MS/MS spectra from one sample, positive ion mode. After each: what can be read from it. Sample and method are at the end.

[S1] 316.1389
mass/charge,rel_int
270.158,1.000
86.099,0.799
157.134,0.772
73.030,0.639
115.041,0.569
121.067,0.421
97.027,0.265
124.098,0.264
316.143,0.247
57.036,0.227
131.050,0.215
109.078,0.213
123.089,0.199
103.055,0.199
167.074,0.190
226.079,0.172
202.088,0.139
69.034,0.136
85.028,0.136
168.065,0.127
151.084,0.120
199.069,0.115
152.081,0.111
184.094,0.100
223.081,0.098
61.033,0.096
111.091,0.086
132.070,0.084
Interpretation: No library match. No confident formula. By mass alone: 111.091 C6H11N2+, 103.055 C8H7+, 69.034 C4H5O+. Eluted at 10.3 min.

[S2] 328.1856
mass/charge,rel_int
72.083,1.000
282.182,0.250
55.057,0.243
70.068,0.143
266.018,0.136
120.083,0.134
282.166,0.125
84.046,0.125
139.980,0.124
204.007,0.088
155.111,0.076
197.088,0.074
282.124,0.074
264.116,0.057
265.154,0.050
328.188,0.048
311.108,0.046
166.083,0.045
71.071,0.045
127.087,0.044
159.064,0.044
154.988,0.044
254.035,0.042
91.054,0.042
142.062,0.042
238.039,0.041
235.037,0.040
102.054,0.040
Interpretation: Ion formula C15H26N3O5+; adduct and structure open. This scan alone may not settle the call. Some main peaks are unassigned, so the spectrum may be mixed. Eluted at 10.3 min.

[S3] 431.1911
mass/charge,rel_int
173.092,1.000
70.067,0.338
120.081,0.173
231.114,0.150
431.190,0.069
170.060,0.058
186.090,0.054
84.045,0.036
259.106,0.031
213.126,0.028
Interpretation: C21H27N4O6+; most likely C21H26N4O6 as [M+H]+. No structure assigned. Estimated probability 0.85. Eluted at 10.3 min.
Peak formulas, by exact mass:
- m/z 431.190 C21H27N4O6+ precursor
- m/z 231.114 C13H15N2O2+
- m/z 186.090 C12H12NO+
- m/z 173.092 C7H13N2O3+
- m/z 170.060 C11H8NO+
- m/z 120.081 C8H10N+

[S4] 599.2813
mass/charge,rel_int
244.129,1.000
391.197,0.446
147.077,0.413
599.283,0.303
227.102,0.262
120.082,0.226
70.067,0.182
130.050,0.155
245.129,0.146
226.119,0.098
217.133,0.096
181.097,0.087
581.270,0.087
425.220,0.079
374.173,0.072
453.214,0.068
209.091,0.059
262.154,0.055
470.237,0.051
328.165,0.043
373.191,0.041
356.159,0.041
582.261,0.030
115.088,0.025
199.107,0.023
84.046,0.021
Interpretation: C29H39N6O8+; most likely C29H38N6O8 as [M+H]+. No structure assigned. Estimated probability 0.85. Eluted at 10.3 min.
Peak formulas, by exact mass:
- m/z 599.283 C29H39N6O8+ precursor
- m/z 581.270 C29H37N6O7+
- m/z 453.214 C24H29N4O5+
- m/z 391.197 C19H27N4O5+
- m/z 373.191 C24H25N2O2+
- m/z 328.165 C18H22N3O3+
- m/z 245.129 C14H17N2O2+
- m/z 244.129 C10H18N3O4+
- m/z 226.119 C10H16N3O3+
- m/z 217.133 C13H17N2O+
- m/z 209.091 C10H13N2O3+
- m/z 181.097 C9H13N2O2+
- m/z 147.077 C5H11N2O3+
- m/z 130.050 C5H8NO3+
- m/z 120.082 C8H10N+
Possible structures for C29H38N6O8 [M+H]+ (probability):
- NC(=O)CCC(NC(=O)C1CCCN1C(=O)C(Cc1ccccc1)NC(=O)C1CCCN1C(=O)C1CCC(=O)N1)C(=O)O (in silico), p=11%
- something else, p=89%

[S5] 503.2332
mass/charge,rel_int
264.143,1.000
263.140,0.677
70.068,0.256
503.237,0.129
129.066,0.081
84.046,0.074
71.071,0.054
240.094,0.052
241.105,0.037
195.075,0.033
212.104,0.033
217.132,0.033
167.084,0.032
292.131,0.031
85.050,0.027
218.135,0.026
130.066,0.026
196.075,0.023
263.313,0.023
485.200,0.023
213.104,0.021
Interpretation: C24H32N5O7+; most likely C24H31N5O7 as [M+H]+. No structure assigned. What was isolated is the M+1 isotope of that ion. Estimated probability 0.88. Eluted at 10.3 min.

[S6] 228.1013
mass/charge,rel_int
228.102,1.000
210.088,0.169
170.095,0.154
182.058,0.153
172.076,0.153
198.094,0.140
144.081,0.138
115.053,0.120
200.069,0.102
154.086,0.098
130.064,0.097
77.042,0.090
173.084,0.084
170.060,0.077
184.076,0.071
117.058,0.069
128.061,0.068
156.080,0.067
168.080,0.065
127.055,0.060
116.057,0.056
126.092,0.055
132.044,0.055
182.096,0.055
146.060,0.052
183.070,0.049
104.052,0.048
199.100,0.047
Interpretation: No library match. No confident formula. Losses from the precursor: CH2O2 to 182.096, C2H4O2 to 168.080. By mass alone: 156.080 C11H10N+, 144.081 C10H10N+, 127.055 C10H7+. Eluted at 10.3 min.

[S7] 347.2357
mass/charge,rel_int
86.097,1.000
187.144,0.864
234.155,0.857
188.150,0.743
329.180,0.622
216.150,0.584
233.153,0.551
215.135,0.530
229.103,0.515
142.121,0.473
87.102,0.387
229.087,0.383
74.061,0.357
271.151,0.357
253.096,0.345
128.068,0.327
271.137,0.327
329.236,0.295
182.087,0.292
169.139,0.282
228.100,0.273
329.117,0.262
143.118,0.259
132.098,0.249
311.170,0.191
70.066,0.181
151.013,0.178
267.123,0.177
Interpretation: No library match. No confident formula. By mass alone: 86.097 C5H12N+, 74.061 C3H8NO+, 70.066 C4H8N+. Often a marker: 86.097 (leucine or isoleucine immonium), 70.066 (proline immonium); isomers are possible. Eluted at 10.4 min.

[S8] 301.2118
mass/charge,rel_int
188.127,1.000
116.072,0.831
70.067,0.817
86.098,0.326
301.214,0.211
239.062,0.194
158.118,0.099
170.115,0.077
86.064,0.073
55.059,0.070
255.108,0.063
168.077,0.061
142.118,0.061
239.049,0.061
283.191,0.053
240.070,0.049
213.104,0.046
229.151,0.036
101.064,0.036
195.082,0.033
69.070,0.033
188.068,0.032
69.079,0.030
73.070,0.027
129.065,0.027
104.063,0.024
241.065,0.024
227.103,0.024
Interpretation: Best ion formula, uncertain: C15H29N2O4+. This scan alone may not settle the call. Eluted at 10.4 min.

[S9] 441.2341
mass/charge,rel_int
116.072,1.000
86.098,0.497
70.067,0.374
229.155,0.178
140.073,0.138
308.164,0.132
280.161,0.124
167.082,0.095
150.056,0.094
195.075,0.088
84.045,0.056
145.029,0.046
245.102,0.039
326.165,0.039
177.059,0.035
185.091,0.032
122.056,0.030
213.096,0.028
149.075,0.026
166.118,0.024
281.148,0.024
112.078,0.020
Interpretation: C20H33N4O7+; most likely C20H32N4O7 as [M+H]+. No structure assigned. Estimated probability 0.87. Eluted at 10.4 min.
Peak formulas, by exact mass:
- m/z 229.155 C11H21N2O3+
- m/z 195.075 C9H11N2O3+
- m/z 167.082 C8H11N2O2+
- m/z 150.056 C8H8NO2+
- m/z 145.029 C9H5O2+
- m/z 116.072 C5H10NO2+
- m/z 84.045 C4H6NO+
Possible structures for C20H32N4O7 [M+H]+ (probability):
- CCC(C)C(NC(=O)C(NC(=O)C1CCC(=O)N1)C(C)O)C(=O)N1CCCC1C(=O)O (in silico), p=5%
- CC(C)CC(NC(=O)C(NC(=O)C1CCC(=O)N1)C(C)O)C(=O)N1CCCC1C(=O)O (in silico), p=5%
- something else, p=90%

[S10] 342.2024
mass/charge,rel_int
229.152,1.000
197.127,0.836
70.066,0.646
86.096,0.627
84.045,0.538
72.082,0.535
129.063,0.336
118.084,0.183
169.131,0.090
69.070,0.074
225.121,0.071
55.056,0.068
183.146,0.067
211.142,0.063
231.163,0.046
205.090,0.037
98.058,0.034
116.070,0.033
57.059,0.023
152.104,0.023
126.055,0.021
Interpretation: C16H28N3O5+; most likely C16H27N3O5 as [M+H]+. No structure assigned. Estimated probability 0.89. Eluted at 10.4 min.
Peak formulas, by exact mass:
- m/z 197.127 C10H17N2O2+
- m/z 86.096 C5H12N+
- m/z 84.045 C4H6NO+
- m/z 72.082 C4H10N+
- m/z 70.066 C4H8N+
- m/z 69.070 C5H9+

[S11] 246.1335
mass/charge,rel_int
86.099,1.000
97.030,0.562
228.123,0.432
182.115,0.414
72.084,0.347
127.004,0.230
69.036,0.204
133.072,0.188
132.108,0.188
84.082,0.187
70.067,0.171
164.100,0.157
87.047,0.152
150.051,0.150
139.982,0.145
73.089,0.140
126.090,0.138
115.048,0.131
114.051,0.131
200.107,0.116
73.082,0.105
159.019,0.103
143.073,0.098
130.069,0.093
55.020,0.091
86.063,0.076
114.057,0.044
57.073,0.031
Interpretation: Best ion formula, uncertain: C11H20NO5+. Eluted at 10.4 min.

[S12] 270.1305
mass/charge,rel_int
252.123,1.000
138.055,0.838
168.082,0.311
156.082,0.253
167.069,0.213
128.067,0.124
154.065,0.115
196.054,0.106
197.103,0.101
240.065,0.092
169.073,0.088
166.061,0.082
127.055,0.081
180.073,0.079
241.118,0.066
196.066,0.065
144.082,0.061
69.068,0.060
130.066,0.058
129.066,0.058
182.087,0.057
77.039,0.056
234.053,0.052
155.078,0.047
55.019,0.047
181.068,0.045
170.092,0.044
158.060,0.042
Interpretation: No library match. No confident formula. By mass alone: 156.082 C11H10N+, 144.082 C10H10N+, 130.066 C9H8N+, 127.055 C10H7+, 77.039 C6H5+. Eluted at 10.4 min.

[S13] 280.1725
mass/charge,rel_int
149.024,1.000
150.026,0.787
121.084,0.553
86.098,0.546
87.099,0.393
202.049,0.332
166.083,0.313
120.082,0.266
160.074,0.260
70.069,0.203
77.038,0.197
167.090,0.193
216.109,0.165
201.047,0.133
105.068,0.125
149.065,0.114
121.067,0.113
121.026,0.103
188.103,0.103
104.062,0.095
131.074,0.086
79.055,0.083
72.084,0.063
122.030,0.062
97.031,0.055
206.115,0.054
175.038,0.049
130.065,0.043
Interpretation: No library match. No confident formula. By mass alone: 86.098 C5H12N+, 79.055 C6H7+. Often a marker: 86.098 (leucine or isoleucine immonium); isomers are possible. Eluted at 10.4 min.

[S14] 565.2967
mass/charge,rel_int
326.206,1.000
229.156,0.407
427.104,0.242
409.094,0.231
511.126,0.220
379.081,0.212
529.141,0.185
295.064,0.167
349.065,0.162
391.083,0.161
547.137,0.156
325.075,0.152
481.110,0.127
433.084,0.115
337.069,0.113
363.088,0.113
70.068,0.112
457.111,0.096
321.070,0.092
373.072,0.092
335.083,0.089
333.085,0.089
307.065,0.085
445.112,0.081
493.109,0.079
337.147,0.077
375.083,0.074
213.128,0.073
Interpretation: Best ion formula, uncertain: C26H41N6O8+. The call may need more than this one scan. Eluted at 10.4 min.

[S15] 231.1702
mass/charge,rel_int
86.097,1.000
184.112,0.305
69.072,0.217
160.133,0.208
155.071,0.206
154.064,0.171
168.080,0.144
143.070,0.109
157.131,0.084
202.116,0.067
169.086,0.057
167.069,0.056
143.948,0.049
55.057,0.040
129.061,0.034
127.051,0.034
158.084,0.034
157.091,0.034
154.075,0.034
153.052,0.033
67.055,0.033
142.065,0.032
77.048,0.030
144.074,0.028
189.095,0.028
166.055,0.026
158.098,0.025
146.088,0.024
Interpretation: C11H23N2O3+; most likely C11H22N2O3 as [M+H]+. No structure assigned. Estimated probability 0.80. Eluted at 10.4 min.
Peak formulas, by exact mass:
- m/z 160.133 C8H18NO2+
- m/z 143.070 C7H11O3+
- m/z 86.097 C5H12N+

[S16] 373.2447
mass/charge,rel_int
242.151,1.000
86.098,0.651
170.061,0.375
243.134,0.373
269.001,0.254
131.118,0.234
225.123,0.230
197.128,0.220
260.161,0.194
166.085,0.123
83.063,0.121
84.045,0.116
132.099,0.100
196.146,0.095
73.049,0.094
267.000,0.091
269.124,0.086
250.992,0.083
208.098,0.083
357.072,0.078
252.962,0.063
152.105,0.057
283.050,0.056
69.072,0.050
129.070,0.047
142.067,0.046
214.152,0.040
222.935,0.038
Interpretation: Best ion formula, uncertain: C17H33N4O5+. Estimated probability 0.57. Eluted at 10.4 min.
Peak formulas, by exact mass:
- m/z 260.161 C11H22N3O4+
- m/z 243.134 C11H19N2O4+
- m/z 225.123 C11H17N2O3+
- m/z 197.128 C10H17N2O2+
- m/z 170.061 C11H8NO+
- m/z 131.118 C6H15N2O+
- m/z 129.070 C10H9+
- m/z 84.045 C4H6NO+
Possible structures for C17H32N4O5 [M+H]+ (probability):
- Ile-Gln-Ile, CCC(C)C(N)C(=O)NC(CCC(N)=O)C(=O)NC(C(=O)O)C(C)CC, p=13%
- Leu-Gln-Leu, CC(C)CC(N)C(=O)NC(CCC(N)=O)C(=O)NC(CC(C)C)C(=O)O, p=8%
- Ile-Gln-Leu, CCC(C)C(N)C(=O)NC(CCC(N)=O)C(=O)NC(CC(C)C)C(=O)O, p=8%
- Leu-Gln-Ile, CCC(C)C(NC(=O)C(CCC(N)=O)NC(=O)C(N)CC(C)C)C(=O)O, p=7%
- Gln-Ile-Ile, CCC(C)C(NC(=O)C(NC(=O)C(N)CCC(N)=O)C(C)CC)C(=O)O, p=4%
- something else, p=60%

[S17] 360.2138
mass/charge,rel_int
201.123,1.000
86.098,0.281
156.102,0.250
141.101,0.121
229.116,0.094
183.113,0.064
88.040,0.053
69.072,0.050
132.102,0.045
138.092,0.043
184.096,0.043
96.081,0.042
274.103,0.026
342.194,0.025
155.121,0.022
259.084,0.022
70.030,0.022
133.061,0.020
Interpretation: [M+H]+ of C16H29N3O6; a weak lead is Leu-Asp-Ile, CCC(C)C(NC(=O)C(CC(=O)O)NC(=O)C(N)CC(C)C)C(=O)O or something close to it. Estimated probability 0.50. Eluted at 10.5 min.
Peak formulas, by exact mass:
- m/z 201.123 C9H17N2O3+
- m/z 184.096 C9H14NO3+
- m/z 183.113 C9H15N2O2+
- m/z 156.102 C8H14NO2+
- m/z 141.101 C7H13N2O+
- m/z 138.092 C8H12NO+
- m/z 132.102 C6H14NO2+
- m/z 96.081 C6H10N+
- m/z 88.040 C3H6NO2+
- m/z 86.098 C5H12N+
Possible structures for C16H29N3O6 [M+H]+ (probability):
- Ile-Asp-Ile, CCC(C)C(N)C(=O)NC(CC(=O)O)C(=O)NC(C(=O)O)C(C)CC, p=13%
- Leu-Asp-Ile, CCC(C)C(NC(=O)C(CC(=O)O)NC(=O)C(N)CC(C)C)C(=O)O, p=8%
- Ile-Asp-Leu, CCC(C)C(N)C(=O)NC(CC(=O)O)C(=O)NC(CC(C)C)C(=O)O, p=6%
- Leu-Asp-Leu, CC(C)CC(N)C(=O)NC(CC(=O)O)C(=O)NC(CC(C)C)C(=O)O, p=6%
- something else, p=67%

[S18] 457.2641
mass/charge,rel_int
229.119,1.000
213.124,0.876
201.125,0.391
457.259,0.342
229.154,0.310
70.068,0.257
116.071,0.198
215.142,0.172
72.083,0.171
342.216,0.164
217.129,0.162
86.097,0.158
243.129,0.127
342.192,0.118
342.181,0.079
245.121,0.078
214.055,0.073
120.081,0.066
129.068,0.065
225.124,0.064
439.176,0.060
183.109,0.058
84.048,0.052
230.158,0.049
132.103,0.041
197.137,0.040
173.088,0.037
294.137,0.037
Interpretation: Best ion formula, uncertain: C21H37N4O7+. The call may need more than this one scan. Estimated probability 0.55. Eluted at 10.5 min.
Peak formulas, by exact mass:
- m/z 342.216 C20H28N3O2+
- m/z 342.192 C17H28NO6+
- m/z 342.181 C19H24N3O3+
- m/z 243.129 C6H19N4O6+
- m/z 229.154 C11H21N2O3+
- m/z 229.119 C10H17N2O4+
- m/z 225.124 C11H17N2O3+
- m/z 217.129 C8H17N4O3+
- m/z 213.124 C10H17N2O3+
- m/z 201.125 C12H15N3+•
- m/z 183.109 C4H15N4O4+
- m/z 120.081 C8H10N+
- m/z 116.071 C5H10NO2+
- m/z 86.097 C5H12N+

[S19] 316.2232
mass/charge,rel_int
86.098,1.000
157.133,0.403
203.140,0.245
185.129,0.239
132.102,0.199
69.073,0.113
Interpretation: C15H30N3O4+; most likely C15H29N3O4 as [M+H]+. No structure assigned. Eluted at 10.5 min.

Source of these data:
Source given for the study: vinegar
Instrument: Agilent 5977B,  TripleTOF5600
Sample metadata: material: commercial vinegar
Data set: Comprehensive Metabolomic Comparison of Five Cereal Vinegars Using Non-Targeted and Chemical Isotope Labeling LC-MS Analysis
Keywords: GC-MS, LC-MS
Repository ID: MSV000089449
